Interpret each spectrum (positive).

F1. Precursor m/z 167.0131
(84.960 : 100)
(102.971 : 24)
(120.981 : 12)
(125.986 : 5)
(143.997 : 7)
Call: Reads as inorganic or metal-containing ion. Confidence 0.80. It comes off at 13.1 min.

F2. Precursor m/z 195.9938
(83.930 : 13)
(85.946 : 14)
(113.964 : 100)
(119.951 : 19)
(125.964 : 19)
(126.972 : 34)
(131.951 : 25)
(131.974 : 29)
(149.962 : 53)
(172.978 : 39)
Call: Reads as inorganic or metal-containing ion. Confidence 0.80. It comes off at 13.1 min.

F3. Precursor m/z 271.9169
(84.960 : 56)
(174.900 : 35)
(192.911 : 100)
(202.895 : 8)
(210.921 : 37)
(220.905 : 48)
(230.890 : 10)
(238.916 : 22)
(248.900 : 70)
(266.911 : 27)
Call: Reads as inorganic or metal-containing ion. Confidence 0.80. It comes off at 13.1 min.

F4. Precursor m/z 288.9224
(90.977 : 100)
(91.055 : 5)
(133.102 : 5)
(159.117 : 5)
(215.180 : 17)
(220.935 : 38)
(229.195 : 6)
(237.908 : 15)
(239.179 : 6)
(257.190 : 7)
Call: Reads as inorganic or metal-containing ion. A better scan would help confirm this. Confidence 0.75. It comes off at 13.1 min.

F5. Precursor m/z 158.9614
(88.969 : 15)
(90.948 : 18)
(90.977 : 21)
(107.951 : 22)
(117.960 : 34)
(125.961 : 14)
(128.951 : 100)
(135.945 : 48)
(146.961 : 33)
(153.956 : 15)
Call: Reads as inorganic or metal-containing ion. Confidence 0.80. It comes off at 13.1 min.

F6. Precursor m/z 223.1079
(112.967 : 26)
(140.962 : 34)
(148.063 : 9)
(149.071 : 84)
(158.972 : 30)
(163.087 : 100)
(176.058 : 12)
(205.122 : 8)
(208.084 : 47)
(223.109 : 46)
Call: Ion C11H15N2O3+, likely [M+H]+ of C11H14N2O3; structure open. Confidence 0.79. It comes off at 13.1 min.
Peak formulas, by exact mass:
m/z 149.071 C8H9N2O+ (C3H6O2 lost)
m/z 163.087 C9H11N2O+ (C2H4O2 lost)
m/z 176.058 C9H8N2O2+•
m/z 208.084 C10H12N2O3+•
m/z 223.109 precursor

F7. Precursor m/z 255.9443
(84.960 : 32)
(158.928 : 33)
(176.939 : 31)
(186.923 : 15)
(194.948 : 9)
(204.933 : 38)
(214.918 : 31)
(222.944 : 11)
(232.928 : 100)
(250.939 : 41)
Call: Reads as inorganic or metal-containing ion. Confidence 0.80. It comes off at 13.2 min.

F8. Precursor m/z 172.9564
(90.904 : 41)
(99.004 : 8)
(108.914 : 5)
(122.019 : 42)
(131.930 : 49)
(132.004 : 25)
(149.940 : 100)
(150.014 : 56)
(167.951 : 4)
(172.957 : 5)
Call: Probably not a sample metabolite as such: iron adduct ion, FeC4H6N2Cl+. A better scan would help confirm this. Confidence 0.95. It comes off at 13.2 min.

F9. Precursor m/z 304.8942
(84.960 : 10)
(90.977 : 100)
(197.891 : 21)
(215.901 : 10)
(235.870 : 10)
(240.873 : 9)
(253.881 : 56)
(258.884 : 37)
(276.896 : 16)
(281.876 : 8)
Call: Reads as inorganic or metal-containing ion. A better scan would help confirm this. Confidence 0.78. It comes off at 13.2 min.

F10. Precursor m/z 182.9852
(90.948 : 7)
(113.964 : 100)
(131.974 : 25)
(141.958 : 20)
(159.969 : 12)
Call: Reads as inorganic or metal-containing ion. Confidence 0.80. It comes off at 13.2 min.

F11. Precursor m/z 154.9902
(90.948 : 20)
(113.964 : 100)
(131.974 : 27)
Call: Reads as inorganic or metal-containing ion. Confidence 0.80. It comes off at 13.2 min.

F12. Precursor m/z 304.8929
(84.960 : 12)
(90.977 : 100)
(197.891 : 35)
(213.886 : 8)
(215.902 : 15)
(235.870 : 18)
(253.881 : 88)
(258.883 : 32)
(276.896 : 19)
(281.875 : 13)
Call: Reads as inorganic or metal-containing ion. Confidence 0.80. It comes off at 13.2 min.

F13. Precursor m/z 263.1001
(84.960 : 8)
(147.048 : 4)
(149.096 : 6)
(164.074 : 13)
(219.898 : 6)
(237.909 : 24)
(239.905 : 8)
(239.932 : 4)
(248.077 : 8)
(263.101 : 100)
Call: The ion is C11H16N2NaO4+. Another ion of the same compound would help confirm this. It comes off at 13.2 min.

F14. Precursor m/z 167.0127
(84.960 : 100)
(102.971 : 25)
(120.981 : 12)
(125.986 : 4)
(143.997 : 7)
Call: Reads as inorganic or metal-containing ion. Confidence 0.80. It comes off at 13.2 min.

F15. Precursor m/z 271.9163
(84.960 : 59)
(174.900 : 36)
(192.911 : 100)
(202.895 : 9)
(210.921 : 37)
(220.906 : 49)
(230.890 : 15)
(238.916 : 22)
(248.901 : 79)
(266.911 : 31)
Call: Reads as inorganic or metal-containing ion. Confidence 0.80. It comes off at 13.2 min.

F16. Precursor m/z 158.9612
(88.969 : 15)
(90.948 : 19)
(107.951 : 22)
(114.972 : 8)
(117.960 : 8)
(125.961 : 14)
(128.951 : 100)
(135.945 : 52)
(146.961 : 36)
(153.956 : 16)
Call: Reads as inorganic or metal-containing ion. Confidence 0.80. It comes off at 13.2 min.

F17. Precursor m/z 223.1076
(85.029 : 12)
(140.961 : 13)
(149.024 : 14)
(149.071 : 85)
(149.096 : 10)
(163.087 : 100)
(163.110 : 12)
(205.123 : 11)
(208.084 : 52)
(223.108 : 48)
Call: Ion C11H15N2O3+, likely [M+H]+ of C11H14N2O3; structure open. Confidence 0.79. It comes off at 13.2 min.
Peak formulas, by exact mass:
m/z 85.029 C4H5O2+
m/z 149.024 C8H5O3+ (C3H10N2 lost)
m/z 149.071 C8H9N2O+ (C3H6O2 lost)
m/z 149.096 C10H13O+ (CH2N2O2 lost)
m/z 163.087 C9H11N2O+ (C2H4O2 lost)
m/z 208.084 C10H12N2O3+•
m/z 223.108 precursor

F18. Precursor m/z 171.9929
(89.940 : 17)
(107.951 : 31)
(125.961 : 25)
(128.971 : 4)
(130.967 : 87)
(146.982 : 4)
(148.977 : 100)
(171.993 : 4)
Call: Reads as inorganic or metal-containing ion. Confidence 0.80. It comes off at 13.2 min.

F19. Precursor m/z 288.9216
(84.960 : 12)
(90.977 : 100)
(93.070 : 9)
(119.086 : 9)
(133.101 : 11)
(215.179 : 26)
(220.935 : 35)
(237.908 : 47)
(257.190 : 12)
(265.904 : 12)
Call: Reads as inorganic or metal-containing ion. A better scan would help confirm this. Confidence 0.78. It comes off at 13.3 min.

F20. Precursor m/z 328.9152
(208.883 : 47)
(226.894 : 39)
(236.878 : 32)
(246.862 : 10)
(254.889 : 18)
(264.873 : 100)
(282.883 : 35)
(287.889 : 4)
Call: Reads as inorganic or metal-containing ion. Confidence 0.80. It comes off at 13.3 min.

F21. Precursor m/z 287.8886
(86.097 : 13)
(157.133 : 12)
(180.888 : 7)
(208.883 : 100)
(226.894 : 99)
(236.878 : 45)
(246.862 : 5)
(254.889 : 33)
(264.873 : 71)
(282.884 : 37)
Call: Reads as inorganic or metal-containing ion. Confidence 0.80. It comes off at 13.3 min.

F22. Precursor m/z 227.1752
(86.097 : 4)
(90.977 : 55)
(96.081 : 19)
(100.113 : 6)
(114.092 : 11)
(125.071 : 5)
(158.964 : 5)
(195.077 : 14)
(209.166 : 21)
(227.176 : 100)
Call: Best ion formula, uncertain: C12H23N2O2+. It comes off at 13.3 min.

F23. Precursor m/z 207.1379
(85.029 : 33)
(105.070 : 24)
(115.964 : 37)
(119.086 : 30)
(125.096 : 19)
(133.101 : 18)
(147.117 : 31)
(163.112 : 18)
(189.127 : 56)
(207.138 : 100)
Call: Neutral losses: H2O to 189.127, C2H4O2 to 147.117. Low-mass fragments fit 163.112 C11H15O+, 147.117 C11H15+, 133.101 C10H13+, 125.096 C8H13O+, 119.086 C9H11+, 105.070 C8H9+. No confident formula. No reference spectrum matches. It comes off at 13.3 min.

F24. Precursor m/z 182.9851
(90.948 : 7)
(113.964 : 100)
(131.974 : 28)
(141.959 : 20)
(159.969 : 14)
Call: Reads as inorganic or metal-containing ion. Confidence 0.80. It comes off at 13.3 min.

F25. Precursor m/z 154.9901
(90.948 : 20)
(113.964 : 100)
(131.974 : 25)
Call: Reads as inorganic or metal-containing ion. Confidence 0.80. It comes off at 13.3 min.

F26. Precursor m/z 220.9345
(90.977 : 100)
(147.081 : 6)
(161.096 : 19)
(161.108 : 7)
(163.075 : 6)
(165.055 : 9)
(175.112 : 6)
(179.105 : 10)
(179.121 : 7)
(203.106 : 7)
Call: No confident formula. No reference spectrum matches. It comes off at 13.3 min.

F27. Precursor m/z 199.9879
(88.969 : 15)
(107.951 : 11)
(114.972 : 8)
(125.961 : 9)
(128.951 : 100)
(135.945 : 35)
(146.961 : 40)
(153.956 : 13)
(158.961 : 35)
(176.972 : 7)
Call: Reads as inorganic or metal-containing ion. Confidence 0.80. It comes off at 13.3 min.

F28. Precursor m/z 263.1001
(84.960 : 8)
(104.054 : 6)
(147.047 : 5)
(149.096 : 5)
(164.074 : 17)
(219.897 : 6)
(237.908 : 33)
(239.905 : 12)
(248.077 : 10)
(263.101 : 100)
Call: The ion is C11H16N2NaO4+. Another ion of the same compound would help confirm this. It comes off at 13.3 min.

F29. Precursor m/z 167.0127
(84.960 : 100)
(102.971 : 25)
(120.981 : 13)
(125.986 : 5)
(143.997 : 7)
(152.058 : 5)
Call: Reads as inorganic or metal-containing ion. Confidence 0.80. It comes off at 13.3 min.

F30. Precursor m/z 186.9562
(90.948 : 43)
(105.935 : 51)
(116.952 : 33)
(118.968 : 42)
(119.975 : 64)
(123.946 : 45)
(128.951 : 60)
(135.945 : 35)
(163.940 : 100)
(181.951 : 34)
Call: Reads as inorganic or metal-containing ion. Confidence 0.80. It comes off at 13.3 min.

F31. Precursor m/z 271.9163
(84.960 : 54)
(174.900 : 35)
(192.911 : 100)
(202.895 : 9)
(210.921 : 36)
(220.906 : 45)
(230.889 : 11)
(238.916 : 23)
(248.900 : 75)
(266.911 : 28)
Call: Reads as inorganic or metal-containing ion. Confidence 0.80. It comes off at 13.3 min.

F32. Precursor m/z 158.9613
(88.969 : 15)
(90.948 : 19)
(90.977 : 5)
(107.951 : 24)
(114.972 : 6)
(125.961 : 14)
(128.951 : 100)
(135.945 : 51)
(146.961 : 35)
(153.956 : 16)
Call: Reads as inorganic or metal-containing ion. Confidence 0.80. It comes off at 13.3 min.

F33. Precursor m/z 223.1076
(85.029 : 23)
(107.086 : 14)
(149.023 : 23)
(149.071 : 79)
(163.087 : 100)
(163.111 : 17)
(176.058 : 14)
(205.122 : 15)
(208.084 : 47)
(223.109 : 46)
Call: Ion C11H15N2O3+, likely [M+H]+ of C11H14N2O3; structure open. Confidence 0.80. It comes off at 13.4 min.
Peak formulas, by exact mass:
m/z 85.029 C4H5O2+
m/z 107.086 C8H11+
m/z 149.023 C8H5O3+ (C3H10N2 lost)
m/z 149.071 C8H9N2O+ (C3H6O2 lost)
m/z 163.087 C9H11N2O+ (C2H4O2 lost)
m/z 176.058 C9H8N2O2+•
m/z 208.084 C10H12N2O3+•
m/z 223.109 precursor

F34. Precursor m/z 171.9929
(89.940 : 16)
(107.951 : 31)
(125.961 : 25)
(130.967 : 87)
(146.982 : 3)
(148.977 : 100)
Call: Reads as inorganic or metal-containing ion. Confidence 0.80. It comes off at 13.4 min.

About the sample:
Study organism: Lingulodinium
Mass spectrometer: Q Exactive
Sample: method: positive mode; setting: coastal pier, red tide bloom; material: seawater dissolved organic matter (PPL extracted)
Title: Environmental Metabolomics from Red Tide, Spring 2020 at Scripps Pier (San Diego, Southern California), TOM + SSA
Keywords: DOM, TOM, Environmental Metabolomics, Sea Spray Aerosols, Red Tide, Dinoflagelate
